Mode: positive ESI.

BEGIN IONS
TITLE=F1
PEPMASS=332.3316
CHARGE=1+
332.3316 100 C23H42N+ (precursor)
91.0543 43 C7H7+
240.2689 27 C16H34N+ loss of C7H8
END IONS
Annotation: Benzyl-dimethyl-tetradecylammonium, CCCCCCCCCCCCCC[N+](C)(C)Cc1ccccc1 or a close isomer (C23H42N, [M]+). tR 9.7 min.
Chance of each structure for C23H42N [M]+: 0.97 Benzyl-dimethyl-tetradecylammonium, CCCCCCCCCCCCCC[N+](C)(C)Cc1ccccc1; 0.03 not listed

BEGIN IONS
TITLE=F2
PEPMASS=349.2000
349.2004 100 C20H29O5+ (precursor)
91.0544 49 C7H7+
92.0577 20
212.2094 13
257.2673 12
241.2725 11
313.3301 10
136.1124 7
211.2059 7
95.0857 7 C7H11+
271.1706 7 C18H23O2+ loss of C2H6O3
81.0702 7 C6H9+
107.0856 7 C8H11+
83.0858 7 C6H11+
END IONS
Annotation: Ion formula probably C20H29O5+. tR 9.8 min.

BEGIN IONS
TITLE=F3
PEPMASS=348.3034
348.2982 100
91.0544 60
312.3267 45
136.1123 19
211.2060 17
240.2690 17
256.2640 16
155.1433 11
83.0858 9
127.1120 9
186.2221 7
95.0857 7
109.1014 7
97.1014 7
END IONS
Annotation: Mass differences fit HCl to 312.3267. Small ions: 136.1123 C9H14N+, 127.1120 C8H15O+, 109.1014 C8H13+, 97.1014 C7H13+, 95.0857 C7H11+, 91.0544 C7H7+, 83.0858 C6H11+. Commonly read as 91.0544 (benzyl or tropylium), though other structures fit. Formula: undetermined. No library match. tR 9.8 min.

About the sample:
Source given for the study: environmental samples
Instrument: Q Exactive
Study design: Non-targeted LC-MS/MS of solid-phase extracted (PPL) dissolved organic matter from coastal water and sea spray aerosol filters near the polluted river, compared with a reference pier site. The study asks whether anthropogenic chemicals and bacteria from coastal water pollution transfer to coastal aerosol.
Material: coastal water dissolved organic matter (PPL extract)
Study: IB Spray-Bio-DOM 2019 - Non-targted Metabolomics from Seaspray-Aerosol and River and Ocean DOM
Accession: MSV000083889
